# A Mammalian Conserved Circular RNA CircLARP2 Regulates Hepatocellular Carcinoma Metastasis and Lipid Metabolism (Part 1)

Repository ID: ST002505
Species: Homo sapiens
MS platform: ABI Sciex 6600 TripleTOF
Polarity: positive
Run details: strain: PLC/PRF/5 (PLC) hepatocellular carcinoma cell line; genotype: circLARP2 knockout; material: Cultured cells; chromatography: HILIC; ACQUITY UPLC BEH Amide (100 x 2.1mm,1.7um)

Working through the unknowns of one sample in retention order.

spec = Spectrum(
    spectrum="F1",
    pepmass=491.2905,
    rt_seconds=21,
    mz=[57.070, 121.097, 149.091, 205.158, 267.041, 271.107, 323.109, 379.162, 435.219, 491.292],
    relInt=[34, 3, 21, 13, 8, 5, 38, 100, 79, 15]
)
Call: Tentative composition C28H44O5P+. Some main peaks are unassigned, so the spectrum may be mixed.

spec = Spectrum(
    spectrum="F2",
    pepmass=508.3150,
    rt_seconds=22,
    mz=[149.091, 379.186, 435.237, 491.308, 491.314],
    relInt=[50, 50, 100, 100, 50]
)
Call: Ion formula C28H47NO5P+; adduct and structure open. Another ion of the same compound would help confirm this. Some main peaks are unassigned, so the spectrum may be mixed.

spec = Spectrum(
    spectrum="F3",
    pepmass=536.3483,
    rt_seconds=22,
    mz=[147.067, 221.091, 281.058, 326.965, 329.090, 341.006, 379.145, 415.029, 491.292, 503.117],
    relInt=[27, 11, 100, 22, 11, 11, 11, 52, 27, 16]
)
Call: Unassigned. The spectrum may be mixed.

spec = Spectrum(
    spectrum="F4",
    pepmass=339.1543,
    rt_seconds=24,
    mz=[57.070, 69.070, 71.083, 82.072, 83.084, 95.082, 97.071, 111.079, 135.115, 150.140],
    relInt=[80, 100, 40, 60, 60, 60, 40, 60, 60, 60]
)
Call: Small ions: 69.070 C5H9+, 57.070 C4H9+. The spectrum may be mixed.

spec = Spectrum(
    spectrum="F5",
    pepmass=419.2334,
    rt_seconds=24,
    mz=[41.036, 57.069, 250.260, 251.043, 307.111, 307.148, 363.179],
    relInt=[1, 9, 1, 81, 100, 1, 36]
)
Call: Tentative composition C24H36O4P+. Possibly formed in the source. Some main peaks are unassigned, so the spectrum may be mixed.

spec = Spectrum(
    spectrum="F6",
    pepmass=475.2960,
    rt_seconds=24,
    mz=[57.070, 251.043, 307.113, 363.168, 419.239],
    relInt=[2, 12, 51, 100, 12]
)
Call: Likely formula C28H43O4P ([M+H]+, ion C28H44O4P+). A better scan would help confirm this. Confidence 0.89.
Structure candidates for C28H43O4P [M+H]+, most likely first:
- bis(2,4-ditert-butylphenyl) hydrogen phosphate, CC(C)(C)c1ccc(OP(=O)(O)Oc2ccc(C(C)(C)C)cc2C(C)(C)C)c(C(C)(C)C)c1, p=0.21
- CC(C)(C)CC(C)(C)c1ccc(OP(=O)(O)Oc2ccc(C(C)(C)CC(C)(C)C)cc2)cc1, p=0.13
- bis(4-tert-butylphenyl) 2-ethylhexyl phosphate, CCCCC(CC)COP(=O)(Oc1ccc(C(C)(C)C)cc1)Oc1ccc(C(C)(C)C)cc1, p=0.03
- none of these, p=0.63
Peak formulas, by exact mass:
- m/z 363.168 C20H28O4P+

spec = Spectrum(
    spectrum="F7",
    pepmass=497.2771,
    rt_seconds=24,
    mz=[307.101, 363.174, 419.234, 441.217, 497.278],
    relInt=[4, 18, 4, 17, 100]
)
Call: Likely formula C28H43O4P ([M+Na]+, ion C28H43NaO4P+). Likely class: Organic phosphoric acids and derivatives. Another ion of the same compound would help confirm this. Confidence 0.87.
Peak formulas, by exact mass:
- m/z 497.278 C28H43NaO4P+ (precursor)
- m/z 441.217 C24H35NaO4P+
- m/z 363.174 C20H28O4P+

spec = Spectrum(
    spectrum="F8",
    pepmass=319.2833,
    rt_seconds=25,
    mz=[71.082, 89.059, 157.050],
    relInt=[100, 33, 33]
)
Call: Ion formula C18H39O4+; adduct and structure open. A better scan would help confirm this. Some main peaks are unassigned, so the spectrum may be mixed.

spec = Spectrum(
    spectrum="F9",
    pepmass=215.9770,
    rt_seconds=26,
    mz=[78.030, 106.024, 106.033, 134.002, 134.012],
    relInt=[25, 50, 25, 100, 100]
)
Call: Ion formula C7H6NO3S2+; adduct and structure open. A better scan would help confirm this. Some main peaks are unassigned, so the spectrum may be mixed.

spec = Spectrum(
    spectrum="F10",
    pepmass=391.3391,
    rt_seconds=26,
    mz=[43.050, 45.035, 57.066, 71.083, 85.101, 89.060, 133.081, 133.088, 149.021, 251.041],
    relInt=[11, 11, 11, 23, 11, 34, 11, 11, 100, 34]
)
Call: Small ions: 89.060 C4H9O2+, 85.101 C6H13+. Commonly read as 89.060 (polyethylene glycol unit), though other structures fit.

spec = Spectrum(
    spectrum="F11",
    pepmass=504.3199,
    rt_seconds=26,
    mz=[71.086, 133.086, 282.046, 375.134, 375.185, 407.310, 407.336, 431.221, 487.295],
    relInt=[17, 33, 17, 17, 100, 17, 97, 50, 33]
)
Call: Tentative composition C29H47NO4P+. Another ion of the same compound would help confirm this.

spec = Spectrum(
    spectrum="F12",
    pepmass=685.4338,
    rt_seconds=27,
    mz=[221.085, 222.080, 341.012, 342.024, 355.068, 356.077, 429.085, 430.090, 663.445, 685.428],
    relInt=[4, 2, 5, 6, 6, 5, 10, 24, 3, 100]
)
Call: Reads as siloxane background ion. Confidence 0.95. The spectrum may be mixed.

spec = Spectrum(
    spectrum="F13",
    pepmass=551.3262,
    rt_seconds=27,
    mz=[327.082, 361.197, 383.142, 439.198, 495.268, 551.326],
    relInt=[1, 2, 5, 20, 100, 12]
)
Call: Likely formula C34H47O4P ([M+H]+, ion C34H48O4P+). Confidence 0.75.
Structure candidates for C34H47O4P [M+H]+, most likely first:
- bis(2,4-ditert-butylphenyl) phenyl phosphate, CC(C)(C)c1ccc(OP(=O)(Oc2ccccc2)Oc2ccc(C(C)(C)C)cc2C(C)(C)C)c(C(C)(C)C)c1, p=0.28
- CC(C)(C)c1ccc(OP(=O)(Oc2ccc(C(C)(C)C)cc2)Oc2ccc(C(C)(C)C)cc2C(C)(C)C)cc1 (in silico), p=0.03
- none of these, p=0.69
Peak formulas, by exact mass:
- m/z 551.326 C34H48O4P+ (precursor)
- m/z 495.268 C30H40O4P+
- m/z 383.142 C22H24O4P+

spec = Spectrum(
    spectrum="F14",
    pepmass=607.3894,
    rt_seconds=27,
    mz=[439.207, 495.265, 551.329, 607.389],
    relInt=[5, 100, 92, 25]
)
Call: Likely formula C38H55O4P ([M+H]+, ion C38H56O4P+). Confidence 0.87.
Structure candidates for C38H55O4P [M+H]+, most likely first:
- CC(C)(C)c1ccc(OP(=O)(Oc2ccc(C(C)(C)C)cc2C(C)(C)C)Oc2ccc(C(C)(C)C)cc2C(C)(C)C)cc1 (in silico), p=0.17
- (2-tert-butylphenyl) bis(2,4-ditert-butylphenyl) phosphate, CC(C)(C)c1ccc(OP(=O)(Oc2ccccc2C(C)(C)C)Oc2ccc(C(C)(C)C)cc2C(C)(C)C)c(C(C)(C)C)c1, p=0.03
- none of these, p=0.80
Peak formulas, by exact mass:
- m/z 607.389 C38H56O4P+ (precursor)
- m/z 551.329 C34H48O4P+
- m/z 495.265 C30H40O4P+
- m/z 439.207 C26H32O4P+

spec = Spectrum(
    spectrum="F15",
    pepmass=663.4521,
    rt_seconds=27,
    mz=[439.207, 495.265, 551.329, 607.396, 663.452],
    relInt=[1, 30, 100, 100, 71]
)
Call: [M+H]+ of C42H63O4P, probably Tris(2,4-di-tert-butylphenyl)phosphate, CC(C)(C)c1ccc(OP(=O)(Oc2ccc(C(C)(C)C)cc2C(C)(C)C)Oc2ccc(C(C)(C)C)cc2C(C)(C)C)c(C(C)(C)C)c1. Likely class: Organic phosphoric acids and derivatives. Confidence 0.78.
Structure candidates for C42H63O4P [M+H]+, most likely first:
- Tris(2,4-di-tert-butylphenyl)phosphate, CC(C)(C)c1ccc(OP(=O)(Oc2ccc(C(C)(C)C)cc2C(C)(C)C)Oc2ccc(C(C)(C)C)cc2C(C)(C)C)c(C(C)(C)C)c1, p=0.78
- none of these, p=0.22
Peak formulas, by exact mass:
- m/z 663.452 C42H64O4P+ (precursor)
- m/z 607.396 C38H56O4P+
- m/z 551.329 C34H48O4P+
- m/z 495.265 C30H40O4P+

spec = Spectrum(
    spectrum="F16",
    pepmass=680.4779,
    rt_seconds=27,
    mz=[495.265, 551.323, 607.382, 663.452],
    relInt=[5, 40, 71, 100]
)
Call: [M+NH4]+ of C42H63O4P, probably Tris(2,4-di-tert-butylphenyl)phosphate, CC(C)(C)c1ccc(OP(=O)(Oc2ccc(C(C)(C)C)cc2C(C)(C)C)Oc2ccc(C(C)(C)C)cc2C(C)(C)C)c(C(C)(C)C)c1. Likely class: Organic phosphoric acids and derivatives. Confidence 0.73.
Structure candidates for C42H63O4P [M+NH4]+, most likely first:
- Tris(2,4-di-tert-butylphenyl)phosphate, CC(C)(C)c1ccc(OP(=O)(Oc2ccc(C(C)(C)C)cc2C(C)(C)C)Oc2ccc(C(C)(C)C)cc2C(C)(C)C)c(C(C)(C)C)c1, p=0.73
- tris(3,5-ditert-butylphenyl) phosphate, CC(C)(C)c1cc(OP(=O)(Oc2cc(C(C)(C)C)cc(C(C)(C)C)c2)Oc2cc(C(C)(C)C)cc(C(C)(C)C)c2)cc(C(C)(C)C)c1, p=0.04
- none of these, p=0.23
Peak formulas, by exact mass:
- m/z 663.452 C42H64O4P+
- m/z 551.323 C34H48O4P+
- m/z 495.265 C30H40O4P+

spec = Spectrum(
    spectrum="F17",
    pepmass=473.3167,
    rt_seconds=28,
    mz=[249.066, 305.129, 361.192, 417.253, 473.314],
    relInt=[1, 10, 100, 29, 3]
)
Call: Likely formula C29H45O3P ([M+H]+, ion C29H46O3P+). Likely class: Benzene and substituted derivatives. Confidence 0.70.
Structure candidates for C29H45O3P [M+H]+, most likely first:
- CC(C)(C)c1ccc(OP(C)(=O)Oc2ccc(C(C)(C)C)cc2C(C)(C)C)c(C(C)(C)C)c1, p=0.30
- bis(2,4-ditert-butylphenyl) methyl phosphite, COP(Oc1ccc(C(C)(C)C)cc1C(C)(C)C)Oc1ccc(C(C)(C)C)cc1C(C)(C)C, p=0.11
- Cc1cc(C(C)(C)C)c(OP(O)Oc2ccc(C(C)(C)C)cc2C(C)(C)C)c(C(C)(C)C)c1, p=0.04
- Cc1cc(C(C)(C)C)cc(C(C)(C)C)c1OP(O)Oc1ccc(C(C)(C)C)cc1C(C)(C)C, p=0.03
- none of these, p=0.52
Peak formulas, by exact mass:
- m/z 473.314 C29H46O3P+ (precursor)
- m/z 417.253 C25H38O3P+
- m/z 361.192 C21H30O3P+
- m/z 305.129 C17H22O3P+

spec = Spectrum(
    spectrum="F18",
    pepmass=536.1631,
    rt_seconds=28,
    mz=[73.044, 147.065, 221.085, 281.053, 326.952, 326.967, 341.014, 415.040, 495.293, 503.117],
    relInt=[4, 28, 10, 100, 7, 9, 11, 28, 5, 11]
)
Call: Reads as siloxane background ion. Confidence 0.95.

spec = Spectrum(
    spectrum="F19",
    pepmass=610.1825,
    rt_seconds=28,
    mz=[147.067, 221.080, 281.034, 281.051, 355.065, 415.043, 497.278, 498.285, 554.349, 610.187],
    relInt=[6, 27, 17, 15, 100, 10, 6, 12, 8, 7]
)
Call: Reads as siloxane background ion. A better scan would help confirm this. Confidence 0.93.

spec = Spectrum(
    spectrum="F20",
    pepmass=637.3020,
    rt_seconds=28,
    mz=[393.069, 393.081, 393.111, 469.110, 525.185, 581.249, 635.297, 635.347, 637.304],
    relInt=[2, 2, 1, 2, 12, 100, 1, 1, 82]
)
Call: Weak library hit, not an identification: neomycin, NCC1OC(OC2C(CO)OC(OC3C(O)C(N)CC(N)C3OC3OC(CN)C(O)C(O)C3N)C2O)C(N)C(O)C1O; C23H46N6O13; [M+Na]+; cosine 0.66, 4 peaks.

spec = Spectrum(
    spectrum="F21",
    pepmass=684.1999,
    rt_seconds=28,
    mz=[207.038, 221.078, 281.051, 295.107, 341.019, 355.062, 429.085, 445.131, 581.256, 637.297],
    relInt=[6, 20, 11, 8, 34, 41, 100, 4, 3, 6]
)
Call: Reads as siloxane background ion. Confidence 0.95.

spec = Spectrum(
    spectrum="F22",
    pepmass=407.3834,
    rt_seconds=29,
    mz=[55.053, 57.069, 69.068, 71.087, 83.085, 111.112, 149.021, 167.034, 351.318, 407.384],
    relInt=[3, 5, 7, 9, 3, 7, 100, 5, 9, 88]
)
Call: Small ions: 71.087 C5H11+, 69.068 C5H9+, 57.069 C4H9+.

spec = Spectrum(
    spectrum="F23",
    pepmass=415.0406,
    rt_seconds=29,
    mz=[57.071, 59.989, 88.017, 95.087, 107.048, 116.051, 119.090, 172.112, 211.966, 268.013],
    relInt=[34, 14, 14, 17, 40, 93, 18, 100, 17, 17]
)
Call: Small ions: 95.087 C7H11+, 57.071 C4H9+.

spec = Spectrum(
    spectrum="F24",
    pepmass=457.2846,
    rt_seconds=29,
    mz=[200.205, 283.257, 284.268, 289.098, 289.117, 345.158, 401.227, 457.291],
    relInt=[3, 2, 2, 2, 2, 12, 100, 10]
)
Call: Likely formula C28H41O3P ([M+H]+, ion C28H42O3P+). Confidence 0.70.
Structure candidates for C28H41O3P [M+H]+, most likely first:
- CC(C)(C)c1cc(C(C)(C)C)c2op(O)oc3c(C(C)(C)C)cc(C(C)(C)C)cc3c2c1, p=0.27
- none of these, p=0.73
Peak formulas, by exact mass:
- m/z 457.291 C28H42O3P+ (precursor)
- m/z 401.227 C24H34O3P+
- m/z 345.158 C20H26O3P+

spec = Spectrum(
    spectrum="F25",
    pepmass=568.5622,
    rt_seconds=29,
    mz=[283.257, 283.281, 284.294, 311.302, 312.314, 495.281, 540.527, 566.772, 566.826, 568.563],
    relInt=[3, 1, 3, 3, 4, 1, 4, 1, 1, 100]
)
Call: Ion formula C36H74NO3+; adduct and structure open. A better scan would help confirm this.

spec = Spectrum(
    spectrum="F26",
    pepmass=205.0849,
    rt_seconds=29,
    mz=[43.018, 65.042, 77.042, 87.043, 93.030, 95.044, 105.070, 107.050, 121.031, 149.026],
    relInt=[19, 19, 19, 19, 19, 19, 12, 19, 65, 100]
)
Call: Tentative composition C12H13O3+. Some main peaks are unassigned, so the spectrum may be mixed.

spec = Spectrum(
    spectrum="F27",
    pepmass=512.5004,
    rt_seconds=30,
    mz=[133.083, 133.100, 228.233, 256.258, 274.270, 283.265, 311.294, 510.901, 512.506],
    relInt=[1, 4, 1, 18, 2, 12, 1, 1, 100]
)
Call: Ion formula C32H66NO3+; adduct and structure open.

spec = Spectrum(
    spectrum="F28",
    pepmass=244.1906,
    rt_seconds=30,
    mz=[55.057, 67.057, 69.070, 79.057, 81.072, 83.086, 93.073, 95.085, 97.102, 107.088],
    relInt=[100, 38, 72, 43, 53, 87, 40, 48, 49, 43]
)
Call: Ion formula C13H26NO3+; adduct and structure open. Another ion of the same compound would help confirm this. Some main peaks are unassigned, so the spectrum may be mixed.

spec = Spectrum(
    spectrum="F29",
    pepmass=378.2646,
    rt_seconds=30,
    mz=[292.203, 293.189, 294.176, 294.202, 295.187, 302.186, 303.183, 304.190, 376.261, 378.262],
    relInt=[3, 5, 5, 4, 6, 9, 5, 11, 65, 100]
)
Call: [M+H]+ of C21H33N3O3; best candidate, uncertain: CC(C)(C)C(=O)Nc1cc(NC(=O)C(C)(C)C)cc(NC(=O)C(C)(C)C)c1. The selected precursor is its M+2 isotope peak. Confidence 0.64.

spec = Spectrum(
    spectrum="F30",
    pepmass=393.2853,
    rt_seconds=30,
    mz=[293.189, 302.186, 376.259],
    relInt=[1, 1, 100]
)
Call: [M+NH4]+ of C21H33N3O3; best candidate, uncertain: CC(C)(C)C(=O)Nc1cc(NC(=O)C(C)(C)C)cc(NC(=O)C(C)(C)C)c1. Likely class: Benzene and substituted derivatives. Confidence 0.60.
Structure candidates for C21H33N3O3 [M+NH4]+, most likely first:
- CC(C)(C)C(=O)Nc1cc(NC(=O)C(C)(C)C)cc(NC(=O)C(C)(C)C)c1, p=0.60
- none of these, p=0.40
Peak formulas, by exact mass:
- m/z 376.259 C21H34N3O3+
